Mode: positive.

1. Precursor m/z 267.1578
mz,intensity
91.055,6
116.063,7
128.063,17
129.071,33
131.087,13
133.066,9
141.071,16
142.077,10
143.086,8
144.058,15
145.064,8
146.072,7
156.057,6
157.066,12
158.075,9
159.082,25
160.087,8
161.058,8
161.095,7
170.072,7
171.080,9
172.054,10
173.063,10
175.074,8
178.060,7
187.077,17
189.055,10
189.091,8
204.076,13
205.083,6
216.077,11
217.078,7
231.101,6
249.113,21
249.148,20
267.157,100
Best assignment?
Precursor loses H2O to 249.148. Fragments with one fitting formula: 91.055 C7H7+. Possible markers: 91.055 (benzyl or tropylium). Retention time: 2.9 min.

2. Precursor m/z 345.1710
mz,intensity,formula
82.044,5,
94.041,7,
95.052,8,
97.066,7,C6H9O+
105.073,8,
107.086,6,C8H11+
114.126,6,
125.061,11,
133.062,5,
135.080,8,C9H11O+
136.087,8,
137.061,46,
138.033,10,
139.041,6,
139.075,8,C8H11O2+
140.048,16,C7H8O3+•
147.044,6,C9H7O2+
147.078,7,
157.056,6,
159.076,7,
161.053,6,
165.132,5,
167.031,5,
171.103,6,
173.077,5,
175.072,5,
181.049,100,C9H9O4+
182.054,21,
201.122,5,
209.116,6,
219.103,6,C13H15O3+
223.046,6,
242.134,6,
275.159,6,
319.145,6,
335.096,7,
What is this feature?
Ion C20H25O5+, likely [M+H]+ of C20H24O5; structure open. This scan alone may not settle the call. Estimated probability 0.87. Retention time: 2.7 min.
Structure candidates for C20H24O5 [M+H]+, most likely first: 3,4-Divanillyltetrahydrofuran, COc1cc(CC2COCC2Cc2ccc(O)c(OC)c2)ccc1O 0.07 | CCOc1cccc(OC(=O)OC)c1COc1cc(C)c(C)cc1C 0.03 | CCOc1cccc(OC(=O)OC)c1COc1ccc(CC)c(C)c1 0.03 | CCOc1cccc(OC(=O)OC)c1COc1ccc(C)cc1CC 0.03 | not listed 0.84

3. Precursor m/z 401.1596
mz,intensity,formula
107.049,30,C7H7O+
151.038,20,
156.057,21,C11H8O+•
167.073,21,
217.086,52,C13H13O3+
219.081,20,C16H11O+
247.077,43,
248.084,30,C17H12O2+•
262.097,22,
263.101,32,
264.079,44,C17H12O3+•
265.082,24,
271.100,26,
276.076,46,
279.100,33,
290.089,20,
291.099,26,
292.074,22,
293.081,40,
296.105,29,C18H16O4+•
307.098,39,C19H15O4+
308.102,26,
315.085,100,C17H15O6+
320.112,27,
321.076,22,C19H13O5+
323.090,23,C19H15O5+
324.102,20,
325.109,22,C19H17O5+
330.109,54,C18H18O6+•
331.109,27,
337.104,22,
343.119,39,C19H19O6+
351.121,31,C21H19O5+
353.100,30,C20H17O6+
368.128,39,C21H20O6+•
383.147,33,C22H23O6+
What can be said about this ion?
Tentatively syringaresinol, COc1cc(C2OCC3C(c4cc(OC)c(O)c(OC)c4)OCC23)cc(OC)c1O or a related isomer (C22H26O8, [M+H-H2O]+). Estimated probability 0.61. Retention time: 3.0 min.
Structure candidates for C22H26O8 [M+H-H2O]+, most likely first: syringaresinol, COc1cc(C2OCC3C(c4cc(OC)c(O)c(OC)c4)OCC23)cc(OC)c1O 0.46 | not listed 0.54

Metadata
Organism or sample type: Homo sapiens
Instrument: maXis
Time: lab visit
Material: hand skin swab
Side: Right
Extract: methanol 100%
Clinical group: transplant recipients, chronic illness
Method: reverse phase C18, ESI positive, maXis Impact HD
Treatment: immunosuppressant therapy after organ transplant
Project: ImmunosuppressantStudy Skin mzXML PUBLIC
MassIVE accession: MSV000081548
